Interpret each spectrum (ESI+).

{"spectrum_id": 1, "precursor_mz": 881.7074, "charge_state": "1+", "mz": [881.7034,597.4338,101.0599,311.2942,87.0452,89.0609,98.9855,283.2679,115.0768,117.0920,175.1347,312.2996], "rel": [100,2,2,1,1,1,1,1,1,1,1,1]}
Tentative composition C50H98NaO10+. A better scan would help confirm this. (p = 0.67). Retention time: 445 s.
Ranked candidates for C50H98O10 [M+Na]+: 28% CCCCCCCCCCCCCCCCCC(=O)OCCOCCOCCOCCOCCOCCOCCOC(=O)CCCCCCCCCCCCCCCCC | 3% CCCCCCCCCCCCCCCCCC(=O)OCC(COCCOCCOCCOCCOCCOC)OC(=O)CCCCCCCCCCCCCCCCC | 69% none of these
Fragment ions: 101.0599 C5H9O2+ | 117.0920 C6H13O2+ | 311.2942 C20H39O2+ | 597.4338 C32H62NaO8+ | 881.7034 C50H98NaO10+ (precursor)

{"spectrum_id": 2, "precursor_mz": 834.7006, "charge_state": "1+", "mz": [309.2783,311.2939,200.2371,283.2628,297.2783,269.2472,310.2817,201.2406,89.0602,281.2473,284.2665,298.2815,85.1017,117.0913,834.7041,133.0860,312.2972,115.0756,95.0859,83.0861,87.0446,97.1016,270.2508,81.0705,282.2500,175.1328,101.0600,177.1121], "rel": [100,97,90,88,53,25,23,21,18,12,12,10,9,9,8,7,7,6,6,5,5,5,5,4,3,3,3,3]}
Low-mass fragments fit 117.0913 C6H13O2+, 95.0859 C7H11+, 89.0602 C4H9O2+, 87.0446 C4H7O2+, 85.1017 C6H13+, 83.0861 C6H11+. Retention time: 432 s.

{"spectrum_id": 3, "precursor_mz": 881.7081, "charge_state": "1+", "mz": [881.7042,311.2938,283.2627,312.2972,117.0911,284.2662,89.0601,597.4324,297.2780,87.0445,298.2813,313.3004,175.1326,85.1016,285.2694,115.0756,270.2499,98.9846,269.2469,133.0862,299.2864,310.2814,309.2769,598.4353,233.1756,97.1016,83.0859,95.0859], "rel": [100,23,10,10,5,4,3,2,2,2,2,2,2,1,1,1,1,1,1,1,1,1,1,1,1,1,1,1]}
Tentative composition C50H98NaO10+. A better scan would help confirm this. (p = 0.70). Retention time: 422 s.
Ranked candidates for C50H98O10 [M+Na]+: 28% CCCCCCCCCCCCCCCCCC(=O)OCCOCCOCCOCCOCCOCCOCCOC(=O)CCCCCCCCCCCCCCCCC | 3% CCCCCCCCCCCCCCCCCC(=O)OCC(COCCOCCOCCOCCOCCOC)OC(=O)CCCCCCCCCCCCCCCCC | 69% none of these
Fragment ions: 85.1016 C6H13+ | 87.0445 C4H7O2+ | 115.0756 C6H11O2+ | 117.0911 C6H13O2+ | 175.1326 C9H19O3+ | 269.2469 C17H33O2+ | 283.2627 C18H35O2+ | 297.2780 C19H37O2+ | 311.2938 C20H39O2+ | 597.4324 C32H62NaO8+ | 881.7042 C50H98NaO10+ (precursor)

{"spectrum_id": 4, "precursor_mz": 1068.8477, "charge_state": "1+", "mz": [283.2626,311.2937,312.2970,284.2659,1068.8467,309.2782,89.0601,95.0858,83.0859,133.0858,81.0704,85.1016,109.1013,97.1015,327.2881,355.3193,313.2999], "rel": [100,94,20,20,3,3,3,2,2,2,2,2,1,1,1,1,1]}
[M+NH4]+ of C58H114O15; probably CCCCCCCCCCCCCCCCCC(=O)OCCOCCOCCOCCOCCOCCOCCOCCOCCOCCOCCOCCOC(=O)CCCCCCCCCCCCCCC or a near isomer. (p = 0.74). Retention time: 443 s.
Ranked candidates for C58H114O15 [M+NH4]+: 74% CCCCCCCCCCCCCCCCCC(=O)OCCOCCOCCOCCOCCOCCOCCOCCOCCOCCOCCOCCOC(=O)CCCCCCCCCCCCCCC | 26% none of these
Fragment ions: 283.2626 C18H35O2+ | 311.2937 C20H39O2+ | 1068.8467 C58H118NO15+ (precursor)

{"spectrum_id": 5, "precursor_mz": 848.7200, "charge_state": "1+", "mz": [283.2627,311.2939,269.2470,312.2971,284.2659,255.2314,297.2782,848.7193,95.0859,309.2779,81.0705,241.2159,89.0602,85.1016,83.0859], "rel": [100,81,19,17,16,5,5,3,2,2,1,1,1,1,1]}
[M+NH4]+ of C48H94O10; probably CCCCCCCCCCCCCCCCCC(=O)OCCOCCOCCOCCOCCOCCOCCOC(=O)CCCCCCCCCCCCCCC or a near isomer. Class: Glycerolipids. (p = 0.74). Retention time: 421 s.
Ranked candidates for C48H94O10 [M+NH4]+: 74% CCCCCCCCCCCCCCCCCC(=O)OCCOCCOCCOCCOCCOCCOCCOC(=O)CCCCCCCCCCCCCCC | 26% none of these
Fragment ions: 255.2314 C16H31O2+ | 269.2470 C17H33O2+ | 283.2627 C18H35O2+ | 297.2782 C19H37O2+ | 311.2939 C20H39O2+ | 848.7193 C48H98NO10+ (precursor)

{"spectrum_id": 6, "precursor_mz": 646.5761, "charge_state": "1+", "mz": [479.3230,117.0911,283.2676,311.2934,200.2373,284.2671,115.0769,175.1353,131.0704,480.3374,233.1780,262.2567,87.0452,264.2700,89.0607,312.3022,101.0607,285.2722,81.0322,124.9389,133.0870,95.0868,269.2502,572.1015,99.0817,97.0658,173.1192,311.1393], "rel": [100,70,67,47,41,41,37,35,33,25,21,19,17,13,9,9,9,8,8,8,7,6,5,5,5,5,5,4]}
Low-mass fragments fit 101.0607 C5H9O2+, 89.0607 C4H9O2+. Retention time: 440 s.

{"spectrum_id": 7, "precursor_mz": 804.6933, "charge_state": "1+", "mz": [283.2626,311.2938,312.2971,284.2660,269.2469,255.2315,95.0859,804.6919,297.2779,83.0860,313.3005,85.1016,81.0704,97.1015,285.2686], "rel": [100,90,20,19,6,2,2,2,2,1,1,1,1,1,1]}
[M+NH4]+ of C46H90O9; probably CCCCCCCCCCCCCCCCCC(=O)OCCOCCOCCOCCOCCOCCOC(=O)CCCCCCCCCCCCCCC or a near isomer. (p = 0.73). Retention time: 434 s.
Ranked candidates for C46H90O9 [M+NH4]+: 73% CCCCCCCCCCCCCCCCCC(=O)OCCOCCOCCOCCOCCOCCOC(=O)CCCCCCCCCCCCCCC | 27% none of these
Fragment ions: 269.2469 C17H33O2+ | 283.2626 C18H35O2+ | 311.2938 C20H39O2+ | 804.6919 C46H94NO9+ (precursor)

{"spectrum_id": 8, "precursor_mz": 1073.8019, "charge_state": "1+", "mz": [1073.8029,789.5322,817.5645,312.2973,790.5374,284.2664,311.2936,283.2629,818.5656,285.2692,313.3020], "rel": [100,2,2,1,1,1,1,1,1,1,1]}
[M+Na]+ of C58H114O15; a weak lead is CCCCCCCCCCCCCCCCCC(=O)OCCOCCOCCOCCOCCOCCOCCOCCOCCOCCOCCOCCOC(=O)CCCCCCCCCCCCCCC or something close to it. (p = 0.64). Retention time: 443 s.
Ranked candidates for C58H114O15 [M+Na]+: 64% CCCCCCCCCCCCCCCCCC(=O)OCCOCCOCCOCCOCCOCCOCCOCCOCCOCCOCCOCCOC(=O)CCCCCCCCCCCCCCC | 36% none of these
Fragment ions: 283.2629 C18H35O2+ | 311.2936 C20H39O2+ | 789.5322 C40H78NaO13+ | 817.5645 C42H82NaO13+ | 1073.8029 C58H114NaO15+ (precursor)

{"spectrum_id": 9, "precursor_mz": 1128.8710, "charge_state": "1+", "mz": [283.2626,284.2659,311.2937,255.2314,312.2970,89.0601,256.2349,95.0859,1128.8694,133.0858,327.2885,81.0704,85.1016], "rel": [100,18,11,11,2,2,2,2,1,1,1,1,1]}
Tentative composition C60H122NO17+. (p = 0.50). Retention time: 424 s.
Ranked candidates for C60H118O17 [M+NH4]+: 14% CCCCCCCCCCCCCCCC(=O)OCCOCCOCCOCCOCCOCCOCCOCCOCCOCCOCCOCCOCCOCCOC(=O)CCCCCCCCCCCCCCC (in silico) | 86% none of these
Fragment ions: 255.2314 C16H31O2+ | 283.2626 C18H35O2+ | 311.2937 C20H39O2+ | 1128.8694 C60H122NO17+ (precursor)

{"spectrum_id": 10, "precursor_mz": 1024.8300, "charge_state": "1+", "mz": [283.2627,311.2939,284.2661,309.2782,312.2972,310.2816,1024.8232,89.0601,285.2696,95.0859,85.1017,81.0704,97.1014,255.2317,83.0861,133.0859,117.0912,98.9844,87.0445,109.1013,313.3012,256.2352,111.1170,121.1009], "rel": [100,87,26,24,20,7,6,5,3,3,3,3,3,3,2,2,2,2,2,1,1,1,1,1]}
Tentative composition C56H114NO14+. (p = 0.61). Retention time: 447 s.
Ranked candidates for C56H110O14 [M+NH4]+: 53% CCCCCCCCCCCCCCCCCC(=O)OCCOCCOCCOCCOCCOCCOCCOCCOCCOCCOCCOC(=O)CCCCCCCCCCCCCCC | 47% none of these
Fragment ions: 283.2627 C18H35O2+ | 309.2782 C20H37O2+ | 311.2939 C20H39O2+ | 1024.8232 C56H114NO14+ (precursor)

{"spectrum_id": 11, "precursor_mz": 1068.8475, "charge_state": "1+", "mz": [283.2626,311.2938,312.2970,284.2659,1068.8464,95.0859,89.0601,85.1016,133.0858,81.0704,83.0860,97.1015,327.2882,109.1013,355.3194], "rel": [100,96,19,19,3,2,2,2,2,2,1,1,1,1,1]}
[M+NH4]+ of C58H114O15; probably CCCCCCCCCCCCCCCCCC(=O)OCCOCCOCCOCCOCCOCCOCCOCCOCCOCCOCCOCCOC(=O)CCCCCCCCCCCCCCC or a near isomer. (p = 0.74). Retention time: 448 s.
Ranked candidates for C58H114O15 [M+NH4]+: 74% CCCCCCCCCCCCCCCCCC(=O)OCCOCCOCCOCCOCCOCCOCCOCCOCCOCCOCCOCCOC(=O)CCCCCCCCCCCCCCC | 26% none of these
Fragment ions: 283.2626 C18H35O2+ | 311.2938 C20H39O2+ | 1068.8464 C58H118NO15+ (precursor)

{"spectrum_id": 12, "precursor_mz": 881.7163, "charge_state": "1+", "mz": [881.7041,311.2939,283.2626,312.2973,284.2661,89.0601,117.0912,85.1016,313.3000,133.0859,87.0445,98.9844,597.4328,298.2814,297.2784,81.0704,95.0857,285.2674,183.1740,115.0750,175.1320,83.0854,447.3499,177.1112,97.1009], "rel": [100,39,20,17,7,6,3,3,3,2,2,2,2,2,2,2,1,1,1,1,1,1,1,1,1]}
Low-mass fragments fit 89.0601 C4H9O2+, 87.0445 C4H7O2+, 85.1016 C6H13+. Retention time: 416 s.

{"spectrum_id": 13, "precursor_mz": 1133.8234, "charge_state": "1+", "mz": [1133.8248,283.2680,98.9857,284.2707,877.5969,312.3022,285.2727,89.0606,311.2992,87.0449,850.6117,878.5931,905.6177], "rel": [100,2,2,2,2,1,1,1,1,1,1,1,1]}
Low-mass fragments fit 89.0606 C4H9O2+, 87.0449 C4H7O2+. Retention time: 431 s.

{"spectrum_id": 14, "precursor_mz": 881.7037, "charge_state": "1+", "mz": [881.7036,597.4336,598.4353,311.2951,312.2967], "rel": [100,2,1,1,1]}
Tentative composition C50H98NaO10+. A better scan would help confirm this. (p = 0.71). Retention time: 439 s.
Ranked candidates for C50H98O10 [M+Na]+: 28% CCCCCCCCCCCCCCCCCC(=O)OCCOCCOCCOCCOCCOCCOCCOC(=O)CCCCCCCCCCCCCCCCC | 3% CCCCCCCCCCCCCCCCCC(=O)OCC(COCCOCCOCCOCCOCCOC)OC(=O)CCCCCCCCCCCCCCCCC | 69% none of these
Fragment ions: 311.2951 C20H39O2+ | 597.4336 C32H62NaO8+ | 881.7036 C50H98NaO10+ (precursor)

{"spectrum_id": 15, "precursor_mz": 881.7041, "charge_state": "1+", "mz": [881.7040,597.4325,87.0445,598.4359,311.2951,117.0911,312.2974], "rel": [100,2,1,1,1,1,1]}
Ion C50H98NaO10+, likely [M+Na]+ of C50H98O10; structure open. (p = 0.72). Retention time: 433 s.
Ranked candidates for C50H98O10 [M+Na]+: 45% CCCCCCCCCCCCCCCCCC(=O)OCCOCCOCCOCCOCCOCCOCCOC(=O)CCCCCCCCCCCCCCCCC | 4% CCCCCCCCCCCCCCCCCC(=O)OCC(COCCOCCOCCOCCOCCOC)OC(=O)CCCCCCCCCCCCCCCCC | 51% none of these
Fragment ions: 87.0445 C4H7O2+ | 117.0911 C6H13O2+ | 311.2951 C20H39O2+ | 597.4325 C32H62NaO8+ | 881.7040 C50H98NaO10+ (precursor)

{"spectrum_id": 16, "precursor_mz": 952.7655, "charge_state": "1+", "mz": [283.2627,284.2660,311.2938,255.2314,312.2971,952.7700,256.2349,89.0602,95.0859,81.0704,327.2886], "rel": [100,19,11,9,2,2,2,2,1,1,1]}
Ion C52H106NO13+, likely [M+NH4]+ of C52H102O13; structure open. Class: Glycerolipids. (p = 0.80). Retention time: 446 s.
Ranked candidates for C52H102O13 [M+NH4]+: 45% CCCCCCCCCCCCCCCC(=O)OCCOCCOCCOCCOCCOCCOCCOCCOCCOCCOC(=O)CCCCCCCCCCCCCCC | 6% CCCCCCCCCCCCCCCCCC(=O)OCCOCCOCCOCCOCCOCCOCCOCCOCCOCCOC(=O)CCCCCCCCCCCCC (in silico) | 49% none of these
Fragment ions: 255.2314 C16H31O2+ | 283.2627 C18H35O2+ | 311.2938 C20H39O2+ | 952.7700 C52H106NO13+ (precursor)

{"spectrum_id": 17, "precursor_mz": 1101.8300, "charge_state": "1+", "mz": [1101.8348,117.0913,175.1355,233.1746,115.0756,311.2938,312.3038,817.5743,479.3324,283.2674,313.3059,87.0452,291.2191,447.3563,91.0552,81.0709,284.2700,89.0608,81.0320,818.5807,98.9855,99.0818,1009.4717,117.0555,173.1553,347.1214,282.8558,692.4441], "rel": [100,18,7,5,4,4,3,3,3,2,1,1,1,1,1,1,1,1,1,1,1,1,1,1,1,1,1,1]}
Low-mass fragments fit 117.0913 C6H13O2+, 115.0756 C6H11O2+, 91.0552 C7H7+. Retention time: 434 s.

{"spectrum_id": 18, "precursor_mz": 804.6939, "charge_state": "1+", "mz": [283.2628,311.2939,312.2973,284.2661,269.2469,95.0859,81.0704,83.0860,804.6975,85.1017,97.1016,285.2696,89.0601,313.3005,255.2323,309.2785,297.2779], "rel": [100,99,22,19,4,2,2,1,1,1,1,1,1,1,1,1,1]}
[M+NH4]+ of C46H90O9; probably CCCCCCCCCCCCCCCCCC(=O)OCCOCCOCCOCCOCCOCCOC(=O)CCCCCCCCCCCCCCC or a near isomer. (p = 0.73). Retention time: 423 s.
Ranked candidates for C46H90O9 [M+NH4]+: 73% CCCCCCCCCCCCCCCCCC(=O)OCCOCCOCCOCCOCCOCCOC(=O)CCCCCCCCCCCCCCC | 27% none of these
Fragment ions: 269.2469 C17H33O2+ | 283.2628 C18H35O2+ | 311.2939 C20H39O2+ | 804.6975 C46H94NO9+ (precursor)

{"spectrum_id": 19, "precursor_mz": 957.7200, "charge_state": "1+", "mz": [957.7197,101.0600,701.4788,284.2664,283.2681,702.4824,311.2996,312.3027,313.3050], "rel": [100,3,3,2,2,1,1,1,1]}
Tentative composition C52H102NaO13+. Another ion of the same compound would help confirm this. Retention time: 447 s.

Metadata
Organism: Homo sapiens
Mass spectrometer: Q Exactive
Preparation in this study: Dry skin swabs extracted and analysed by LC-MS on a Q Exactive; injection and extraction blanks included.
Sample: clinical group: post rupture; time: 16 days since placement; material: skin swab, left hip (dry swab)
Project: Swabs from Forensics Body Decomposition Project
Tags: Corpse, Swab, Decomposition
